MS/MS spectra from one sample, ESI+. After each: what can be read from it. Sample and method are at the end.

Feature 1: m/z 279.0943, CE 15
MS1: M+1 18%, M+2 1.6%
ms2 = [(201.046,1000,"C12H10OP+ (loss of C6H6)"),(279.093,666,"C18H16OP+ (precursor)"),(171.037,143),(128.061,138),(226.286,114),(201.244,109),(154.074,106),(185.052,99),(173.051,96),(174.093,86)]
Interpretation: [M+H]+ of C18H15OP; best candidate, uncertain: Triphenylphosphine oxide, O=P(c1ccccc1)(c1ccccc1)c1ccccc1. Likely class: Benzene and substituted derivatives. It comes off at 356 s.
Ranked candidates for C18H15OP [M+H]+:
  Triphenylphosphine oxide, O=P(c1ccccc1)(c1ccccc1)c1ccccc1 (68%)
  other (32%)

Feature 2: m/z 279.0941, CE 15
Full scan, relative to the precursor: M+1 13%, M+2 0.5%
ms2 = [(279.093,1000,"C18H16OP+ (precursor)"),(201.046,919,"C12H10OP+ (piece *P(=O)(c1ccccc1)c1ccccc1)"),(173.052,405),(202.046,252),(99.044,229),(183.036,127),(203.891,123),(180.897,103),(95.004,86),(171.036,73)]
Interpretation: [M+H]+ of C18H15OP, probably Triphenylphosphine oxide, O=P(c1ccccc1)(c1ccccc1)c1ccccc1. It comes off at 358 s.
Ranked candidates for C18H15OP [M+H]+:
  Triphenylphosphine oxide, O=P(c1ccccc1)(c1ccccc1)c1ccccc1 (70%)
  other (30%)

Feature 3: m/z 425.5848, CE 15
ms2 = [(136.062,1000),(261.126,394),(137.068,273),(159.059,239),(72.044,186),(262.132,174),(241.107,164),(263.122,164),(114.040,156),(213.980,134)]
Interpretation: No annotation. It comes off at 358 s.

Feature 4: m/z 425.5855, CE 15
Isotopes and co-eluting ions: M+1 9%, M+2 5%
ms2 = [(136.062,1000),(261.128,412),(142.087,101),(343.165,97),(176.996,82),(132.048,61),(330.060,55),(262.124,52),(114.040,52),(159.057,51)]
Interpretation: Reads as multiply charged ion. Another ion of the same compound would help confirm this. It comes off at 360 s.

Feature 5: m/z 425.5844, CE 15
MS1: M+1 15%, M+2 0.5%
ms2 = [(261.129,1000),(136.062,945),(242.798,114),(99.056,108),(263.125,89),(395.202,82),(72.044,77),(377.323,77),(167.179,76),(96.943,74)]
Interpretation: Reads as multiply charged ion. Another ion of the same compound would help confirm this. It comes off at 361 s.

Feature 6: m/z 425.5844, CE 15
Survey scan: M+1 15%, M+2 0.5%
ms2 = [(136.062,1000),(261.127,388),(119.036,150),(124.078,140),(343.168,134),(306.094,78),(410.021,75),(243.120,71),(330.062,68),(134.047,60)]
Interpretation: Reads as multiply charged ion. Another ion of the same compound would help confirm this. It comes off at 361 s.

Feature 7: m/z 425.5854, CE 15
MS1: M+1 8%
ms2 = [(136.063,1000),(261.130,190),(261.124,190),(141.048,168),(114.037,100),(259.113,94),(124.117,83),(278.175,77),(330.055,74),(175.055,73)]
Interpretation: Reads as multiply charged ion. Another ion of the same compound would help confirm this. It comes off at 362 s.

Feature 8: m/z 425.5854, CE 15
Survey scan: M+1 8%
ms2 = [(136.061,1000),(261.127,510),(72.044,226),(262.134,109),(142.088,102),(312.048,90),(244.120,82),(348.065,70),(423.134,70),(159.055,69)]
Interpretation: Reads as multiply charged ion. Another ion of the same compound would help confirm this. It comes off at 362 s.

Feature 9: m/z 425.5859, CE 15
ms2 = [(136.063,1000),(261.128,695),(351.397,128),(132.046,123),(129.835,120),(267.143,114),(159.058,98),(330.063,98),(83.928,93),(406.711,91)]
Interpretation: Reads as multiply charged ion. Another ion of the same compound would help confirm this. It comes off at 363 s.

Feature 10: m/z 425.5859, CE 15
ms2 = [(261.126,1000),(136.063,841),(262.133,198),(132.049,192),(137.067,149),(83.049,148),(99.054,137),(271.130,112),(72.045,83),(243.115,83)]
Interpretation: Reads as multiply charged ion. Another ion of the same compound would help confirm this. It comes off at 365 s.

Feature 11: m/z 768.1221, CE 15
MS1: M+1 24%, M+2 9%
ms2 = [(261.127,1000),(768.122,273,"C21H37N7O16P3S+ (precursor)"),(428.036,208),(136.063,151),(262.131,149),(159.058,48,"C6H11N2OS+"),(243.118,45),(429.037,44),(132.049,40,"C5H10NOS+"),(184.097,36)]
Interpretation: Ion C21H37N7O16P3S+, likely [M+H]+ of C21H36N7O16P3S; structure open. Likely class: Purine nucleotides. It comes off at 365 s.
Ranked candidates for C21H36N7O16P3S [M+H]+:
  Coenzyme a, CC(C)(COP(=O)(O)OP(=O)(O)OCC1OC(n2cnc3c(N)ncnc32)C(O)C1OP(=O)(O)O)C(O)C(=O)NCCC(=O)NCCS (30%)
  other (70%)

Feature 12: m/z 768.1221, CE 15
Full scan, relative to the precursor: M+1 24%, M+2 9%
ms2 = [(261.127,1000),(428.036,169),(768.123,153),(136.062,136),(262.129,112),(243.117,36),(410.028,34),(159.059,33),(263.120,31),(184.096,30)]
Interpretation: Ion C21H37N7O16P3S+, likely [M+H]+ of C21H36N7O16P3S; structure open. Likely class: Purine nucleotides. It comes off at 366 s.
Ranked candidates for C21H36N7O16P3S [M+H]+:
  Coenzyme a, CC(C)(COP(=O)(O)OP(=O)(O)OCC1OC(n2cnc3c(N)ncnc32)C(O)C1OP(=O)(O)O)C(O)C(=O)NCCC(=O)NCCS (30%)
  other (70%)

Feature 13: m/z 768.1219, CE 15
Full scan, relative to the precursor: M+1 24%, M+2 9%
ms2 = [(261.127,1000),(768.122,231,"C21H37N7O16P3S+ (precursor)"),(428.037,192),(136.062,133),(262.130,133),(159.059,47,"C6H11N2OS+"),(243.118,45),(429.039,35),(132.048,35),(263.123,33)]
Interpretation: Ion C21H37N7O16P3S+, likely [M+H]+ of C21H36N7O16P3S; structure open. Likely class: Purine nucleotides. It comes off at 367 s.
Ranked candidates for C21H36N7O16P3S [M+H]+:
  Coenzyme a, CC(C)(COP(=O)(O)OP(=O)(O)OCC1OC(n2cnc3c(N)ncnc32)C(O)C1OP(=O)(O)O)C(O)C(=O)NCCC(=O)NCCS (30%)
  other (70%)

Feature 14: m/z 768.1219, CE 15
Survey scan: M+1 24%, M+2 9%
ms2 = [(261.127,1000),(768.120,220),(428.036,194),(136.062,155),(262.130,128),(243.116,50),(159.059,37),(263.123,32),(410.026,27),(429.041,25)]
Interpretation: Ion C21H37N7O16P3S+, likely [M+H]+ of C21H36N7O16P3S; structure open. Likely class: Purine nucleotides. It comes off at 368 s.
Ranked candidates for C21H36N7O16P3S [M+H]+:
  Coenzyme a, CC(C)(COP(=O)(O)OP(=O)(O)OCC1OC(n2cnc3c(N)ncnc32)C(O)C1OP(=O)(O)O)C(O)C(=O)NCCC(=O)NCCS (30%)
  other (70%)

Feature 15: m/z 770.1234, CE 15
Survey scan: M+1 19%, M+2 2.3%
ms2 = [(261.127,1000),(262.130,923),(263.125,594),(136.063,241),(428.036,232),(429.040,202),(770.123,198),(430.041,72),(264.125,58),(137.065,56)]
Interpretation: Tentatively Coenzyme a, CC(C)(COP(=O)(O)OP(=O)(O)OCC1OC(n2cnc3c(N)ncnc32)C(O)C1OP(=O)(O)O)C(O)C(=O)NCCC(=O)NCCS or a related isomer (C21H36N7O16P3S, [M+H]+). The selected precursor is its M+2 isotope peak. It comes off at 368 s.

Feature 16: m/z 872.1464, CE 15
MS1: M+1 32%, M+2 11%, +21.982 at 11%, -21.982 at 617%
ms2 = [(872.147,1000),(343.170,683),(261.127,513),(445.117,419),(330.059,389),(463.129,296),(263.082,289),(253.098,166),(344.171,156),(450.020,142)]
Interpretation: Ion C26H42N7NaO17P3S+, likely [M+Na]+ of C26H42N7O17P3S; structure open. Likely class: Fatty Acyls. It comes off at 368 s.
Ranked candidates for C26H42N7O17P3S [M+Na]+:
  3-methylcrotonyl-coa, CC(C)=CC(=O)SCCNC(=O)CCNC(=O)C(O)C(C)(C)COP(=O)(O)OP(=O)(O)OCC1OC(n2cnc3c(N)ncnc32)C(O)C1OP(=O)(O)O (12%)
  other (88%)

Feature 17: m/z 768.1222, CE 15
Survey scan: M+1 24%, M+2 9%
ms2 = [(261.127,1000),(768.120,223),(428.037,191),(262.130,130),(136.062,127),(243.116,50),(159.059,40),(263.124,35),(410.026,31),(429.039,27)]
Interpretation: Ion C21H37N7O16P3S+, likely [M+H]+ of C21H36N7O16P3S; structure open. Likely class: Purine nucleotides. It comes off at 369 s.
Ranked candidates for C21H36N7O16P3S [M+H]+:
  Coenzyme a, CC(C)(COP(=O)(O)OP(=O)(O)OCC1OC(n2cnc3c(N)ncnc32)C(O)C1OP(=O)(O)O)C(O)C(=O)NCCC(=O)NCCS (30%)
  other (70%)

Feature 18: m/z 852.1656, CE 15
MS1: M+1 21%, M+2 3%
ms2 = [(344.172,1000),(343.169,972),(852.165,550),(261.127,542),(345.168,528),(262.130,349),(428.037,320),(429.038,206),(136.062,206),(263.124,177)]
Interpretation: Tentatively 3-methylcrotonyl-coa, CC(C)=CC(=O)SCCNC(=O)CCNC(=O)C(O)C(C)(C)COP(=O)(O)OP(=O)(O)OCC1OC(n2cnc3c(N)ncnc32)C(O)C1OP(=O)(O)O or a related isomer (C26H42N7O17P3S, [M+H]+). The selected precursor is its M+2 isotope peak. It comes off at 369 s.

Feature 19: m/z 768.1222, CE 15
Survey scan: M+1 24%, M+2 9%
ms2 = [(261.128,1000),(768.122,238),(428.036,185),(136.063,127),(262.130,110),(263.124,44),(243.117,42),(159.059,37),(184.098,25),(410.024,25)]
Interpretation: Ion C21H37N7O16P3S+, likely [M+H]+ of C21H36N7O16P3S; structure open. Likely class: Purine nucleotides. It comes off at 370 s.
Ranked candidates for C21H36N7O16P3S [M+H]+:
  Coenzyme a, CC(C)(COP(=O)(O)OP(=O)(O)OCC1OC(n2cnc3c(N)ncnc32)C(O)C1OP(=O)(O)O)C(O)C(=O)NCCC(=O)NCCS (30%)
  other (70%)

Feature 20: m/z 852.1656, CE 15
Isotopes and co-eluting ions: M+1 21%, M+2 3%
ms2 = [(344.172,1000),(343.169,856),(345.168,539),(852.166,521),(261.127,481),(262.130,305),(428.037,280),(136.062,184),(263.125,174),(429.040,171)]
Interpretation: Tentatively 3-methylcrotonyl-coa, CC(C)=CC(=O)SCCNC(=O)CCNC(=O)C(O)C(C)(C)COP(=O)(O)OP(=O)(O)OCC1OC(n2cnc3c(N)ncnc32)C(O)C1OP(=O)(O)O or a related isomer (C26H42N7O17P3S, [M+H]+). The selected precursor is its M+2 isotope peak. It comes off at 370 s.

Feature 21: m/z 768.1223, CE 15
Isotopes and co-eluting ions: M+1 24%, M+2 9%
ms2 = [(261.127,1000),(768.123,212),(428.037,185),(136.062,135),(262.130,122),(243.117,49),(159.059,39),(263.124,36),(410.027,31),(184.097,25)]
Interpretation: Ion C21H37N7O16P3S+, likely [M+H]+ of C21H36N7O16P3S; structure open. Likely class: Purine nucleotides. It comes off at 371 s.
Ranked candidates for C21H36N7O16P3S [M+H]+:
  Coenzyme a, CC(C)(COP(=O)(O)OP(=O)(O)OCC1OC(n2cnc3c(N)ncnc32)C(O)C1OP(=O)(O)O)C(O)C(=O)NCCC(=O)NCCS (30%)
  other (70%)

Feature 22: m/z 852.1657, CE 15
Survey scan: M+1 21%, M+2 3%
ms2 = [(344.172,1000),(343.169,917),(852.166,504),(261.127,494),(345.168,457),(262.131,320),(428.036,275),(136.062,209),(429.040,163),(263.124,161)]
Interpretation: Tentatively 3-methylcrotonyl-coa, CC(C)=CC(=O)SCCNC(=O)CCNC(=O)C(O)C(C)(C)COP(=O)(O)OP(=O)(O)OCC1OC(n2cnc3c(N)ncnc32)C(O)C1OP(=O)(O)O or a related isomer (C26H42N7O17P3S, [M+H]+). The selected precursor is its M+2 isotope peak. It comes off at 372 s.

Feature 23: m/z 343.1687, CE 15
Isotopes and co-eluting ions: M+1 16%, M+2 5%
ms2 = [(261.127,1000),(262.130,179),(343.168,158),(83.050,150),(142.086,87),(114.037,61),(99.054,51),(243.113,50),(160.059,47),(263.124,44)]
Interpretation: Ranked ion formulas (unconfirmed): C16H27N2O4S+, score 0.26. It comes off at 373 s.

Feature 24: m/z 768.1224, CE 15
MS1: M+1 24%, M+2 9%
ms2 = [(261.127,1000),(768.122,243,"C21H37N7O16P3S+ (precursor)"),(428.037,203),(136.063,128),(262.130,111),(243.117,52),(159.059,43,"C6H11N2OS+"),(263.125,40),(132.049,27),(429.039,25)]
Interpretation: Ion C21H37N7O16P3S+, likely [M+H]+ of C21H36N7O16P3S; structure open. Likely class: Purine nucleotides. It comes off at 373 s.
Ranked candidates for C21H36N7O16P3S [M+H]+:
  Coenzyme a, CC(C)(COP(=O)(O)OP(=O)(O)OCC1OC(n2cnc3c(N)ncnc32)C(O)C1OP(=O)(O)O)C(O)C(=O)NCCC(=O)NCCS (30%)
  other (70%)

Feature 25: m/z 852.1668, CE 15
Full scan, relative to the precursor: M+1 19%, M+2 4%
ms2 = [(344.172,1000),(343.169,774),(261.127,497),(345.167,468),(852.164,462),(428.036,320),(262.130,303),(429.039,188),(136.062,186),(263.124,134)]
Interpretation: Tentatively 3-methylcrotonyl-coa, CC(C)=CC(=O)SCCNC(=O)CCNC(=O)C(O)C(C)(C)COP(=O)(O)OP(=O)(O)OCC1OC(n2cnc3c(N)ncnc32)C(O)C1OP(=O)(O)O or a related isomer (C26H42N7O17P3S, [M+H]+). The selected precursor is its M+2 isotope peak. It comes off at 373 s.

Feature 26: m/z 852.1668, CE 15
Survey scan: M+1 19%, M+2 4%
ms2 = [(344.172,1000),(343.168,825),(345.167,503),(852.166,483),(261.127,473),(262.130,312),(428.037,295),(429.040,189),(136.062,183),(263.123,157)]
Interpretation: [M+H]+ of C26H42N7O17P3S; probably 3-methylcrotonyl-coa, CC(C)=CC(=O)SCCNC(=O)CCNC(=O)C(O)C(C)(C)COP(=O)(O)OP(=O)(O)OCC1OC(n2cnc3c(N)ncnc32)C(O)C1OP(=O)(O)O or a near isomer. The selected precursor is its M+2 isotope peak. It comes off at 374 s.

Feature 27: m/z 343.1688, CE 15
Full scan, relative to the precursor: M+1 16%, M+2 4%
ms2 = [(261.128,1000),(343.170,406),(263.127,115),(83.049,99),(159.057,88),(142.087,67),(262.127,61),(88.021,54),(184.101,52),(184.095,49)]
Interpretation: Ranked ion formulas (unconfirmed): C16H27N2O4S+, score 0.23. It comes off at 375 s.

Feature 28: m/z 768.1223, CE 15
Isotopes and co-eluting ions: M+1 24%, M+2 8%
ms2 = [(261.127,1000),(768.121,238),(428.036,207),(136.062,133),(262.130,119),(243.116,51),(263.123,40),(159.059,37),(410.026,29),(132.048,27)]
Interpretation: Ion C21H37N7O16P3S+, likely [M+H]+ of C21H36N7O16P3S; structure open. Likely class: Purine nucleotides. It comes off at 375 s.
Ranked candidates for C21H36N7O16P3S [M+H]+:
  Coenzyme a, CC(C)(COP(=O)(O)OP(=O)(O)OCC1OC(n2cnc3c(N)ncnc32)C(O)C1OP(=O)(O)O)C(O)C(=O)NCCC(=O)NCCS (30%)
  other (70%)

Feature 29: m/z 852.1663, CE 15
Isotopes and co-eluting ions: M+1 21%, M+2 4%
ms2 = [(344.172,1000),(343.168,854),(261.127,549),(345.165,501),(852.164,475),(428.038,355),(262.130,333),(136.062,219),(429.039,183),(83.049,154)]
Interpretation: Tentatively 3-methylcrotonyl-coa, CC(C)=CC(=O)SCCNC(=O)CCNC(=O)C(O)C(C)(C)COP(=O)(O)OP(=O)(O)OCC1OC(n2cnc3c(N)ncnc32)C(O)C1OP(=O)(O)O or a related isomer (C26H42N7O17P3S, [M+H]+). The selected precursor is its M+2 isotope peak. It comes off at 375 s.

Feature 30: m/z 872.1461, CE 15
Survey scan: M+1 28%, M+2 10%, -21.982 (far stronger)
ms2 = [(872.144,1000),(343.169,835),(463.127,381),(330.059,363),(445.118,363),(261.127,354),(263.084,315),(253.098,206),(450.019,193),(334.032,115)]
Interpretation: Ion C26H42N7NaO17P3S+, likely [M+Na]+ of C26H42N7O17P3S; structure open. It comes off at 376 s.
Ranked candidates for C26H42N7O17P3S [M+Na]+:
  3-methylcrotonyl-coa, CC(C)=CC(=O)SCCNC(=O)CCNC(=O)C(O)C(C)(C)COP(=O)(O)OP(=O)(O)OCC1OC(n2cnc3c(N)ncnc32)C(O)C1OP(=O)(O)O (12%)
  other (88%)

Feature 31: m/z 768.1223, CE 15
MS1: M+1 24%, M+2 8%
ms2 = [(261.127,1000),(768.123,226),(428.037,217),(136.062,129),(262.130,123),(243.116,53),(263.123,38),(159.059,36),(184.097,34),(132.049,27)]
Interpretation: Ion C21H37N7O16P3S+, likely [M+H]+ of C21H36N7O16P3S; structure open. Likely class: Purine nucleotides. It comes off at 377 s.
Ranked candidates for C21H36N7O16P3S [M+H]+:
  Coenzyme a, CC(C)(COP(=O)(O)OP(=O)(O)OCC1OC(n2cnc3c(N)ncnc32)C(O)C1OP(=O)(O)O)C(O)C(=O)NCCC(=O)NCCS (30%)
  other (70%)

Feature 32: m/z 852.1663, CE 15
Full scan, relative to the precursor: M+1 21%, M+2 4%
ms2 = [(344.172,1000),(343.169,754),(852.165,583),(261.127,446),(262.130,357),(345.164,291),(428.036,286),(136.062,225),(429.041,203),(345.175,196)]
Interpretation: Tentatively 3-methylcrotonyl-coa, CC(C)=CC(=O)SCCNC(=O)CCNC(=O)C(O)C(C)(C)COP(=O)(O)OP(=O)(O)OCC1OC(n2cnc3c(N)ncnc32)C(O)C1OP(=O)(O)O or a related isomer (C26H42N7O17P3S, [M+H]+). The selected precursor is its M+2 isotope peak. It comes off at 378 s.

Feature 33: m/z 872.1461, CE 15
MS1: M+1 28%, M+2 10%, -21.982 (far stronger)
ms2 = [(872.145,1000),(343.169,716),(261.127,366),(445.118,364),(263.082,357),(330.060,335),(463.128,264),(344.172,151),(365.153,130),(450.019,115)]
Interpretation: Ion C26H42N7NaO17P3S+, likely [M+Na]+ of C26H42N7O17P3S; structure open. Likely class: Fatty Acyls. It comes off at 378 s.
Ranked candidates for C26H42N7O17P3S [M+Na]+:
  3-methylcrotonyl-coa, CC(C)=CC(=O)SCCNC(=O)CCNC(=O)C(O)C(C)(C)COP(=O)(O)OP(=O)(O)OCC1OC(n2cnc3c(N)ncnc32)C(O)C1OP(=O)(O)O (12%)
  other (88%)

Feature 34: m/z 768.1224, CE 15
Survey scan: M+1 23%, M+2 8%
ms2 = [(261.128,1000),(768.122,226,"C21H37N7O16P3S+ (precursor)"),(428.037,195),(136.062,134),(262.130,116),(243.117,57),(159.059,47,"C6H11N2OS+"),(263.123,39),(132.048,31),(410.025,31)]
Interpretation: Ion C21H37N7O16P3S+, likely [M+H]+ of C21H36N7O16P3S; structure open. Likely class: Purine nucleotides. It comes off at 378 s.
Ranked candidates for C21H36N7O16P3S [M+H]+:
  Coenzyme a, CC(C)(COP(=O)(O)OP(=O)(O)OCC1OC(n2cnc3c(N)ncnc32)C(O)C1OP(=O)(O)O)C(O)C(=O)NCCC(=O)NCCS (30%)
  other (70%)

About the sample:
MS platform: Waters SYNAPT G2-S
